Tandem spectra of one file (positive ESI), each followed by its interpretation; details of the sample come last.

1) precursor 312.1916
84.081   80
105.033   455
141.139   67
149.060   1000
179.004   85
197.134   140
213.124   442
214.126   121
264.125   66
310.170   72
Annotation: [M+H]+ of C15H25N3O4; probably Val-pro-pro, CC(C)C(N)C(=O)N1CCCC1C(=O)N1CCCC1C(=O)O or a near isomer. A better scan would help confirm this. RT 2.5 min.
Possible structures for C15H25N3O4 [M+H]+ (probability): Val-pro-pro, CC(C)C(N)C(=O)N1CCCC1C(=O)N1CCCC1C(=O)O, p=0.77; other, p=0.23

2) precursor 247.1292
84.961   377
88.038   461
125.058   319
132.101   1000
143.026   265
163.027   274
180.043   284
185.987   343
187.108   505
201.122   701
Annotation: Best ion formula, uncertain: C10H19N2O5+. Much of the strong signal is not assigned to this ion. RT 1.5 min.

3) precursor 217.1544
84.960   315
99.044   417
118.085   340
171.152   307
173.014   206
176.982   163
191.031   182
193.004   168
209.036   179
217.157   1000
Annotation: Fragments with one fitting formula: 99.044 C5H7O2+. RT 0.8 min.

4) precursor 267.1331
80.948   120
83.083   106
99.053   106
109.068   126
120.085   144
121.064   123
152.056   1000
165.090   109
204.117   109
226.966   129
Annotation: Unassigned. RT 1.2 min.

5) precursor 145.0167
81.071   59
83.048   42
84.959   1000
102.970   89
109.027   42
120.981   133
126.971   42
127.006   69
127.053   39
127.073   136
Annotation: Likely inorganic or metal-containing ion. A better scan would help confirm this. RT 2.3 min.

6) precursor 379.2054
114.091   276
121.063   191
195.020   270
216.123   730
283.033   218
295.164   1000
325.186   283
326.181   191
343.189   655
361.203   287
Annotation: Fragments with one fitting formula: 114.091 C6H12NO+. RT 1.4 min.

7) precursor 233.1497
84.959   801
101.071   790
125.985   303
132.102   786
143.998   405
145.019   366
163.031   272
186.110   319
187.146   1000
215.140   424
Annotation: Best ion formula, uncertain: C10H21N2O4+. RT 1.2 min.

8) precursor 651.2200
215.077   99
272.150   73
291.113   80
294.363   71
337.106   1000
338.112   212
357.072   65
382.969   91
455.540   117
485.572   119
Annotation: Best ion formula, uncertain: C36H36NaO10+. RT 2.4 min.

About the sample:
Species: Homo sapiens
Mass spectrometer: maXis
Preparation in this study: Stool extracted with ethanol/methanol, diluted 2x, injected in 50% MeOH. Bruker maXis Impact, C18 reversed-phase UHPLC, positive-mode LC-MS/MS.
Study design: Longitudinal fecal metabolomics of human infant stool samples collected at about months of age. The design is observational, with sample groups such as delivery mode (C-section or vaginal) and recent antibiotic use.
Clinical group: born by C-section
Extract: 90% EtOH
Treatment: antibiotic use within <6 months
Material: stool
Data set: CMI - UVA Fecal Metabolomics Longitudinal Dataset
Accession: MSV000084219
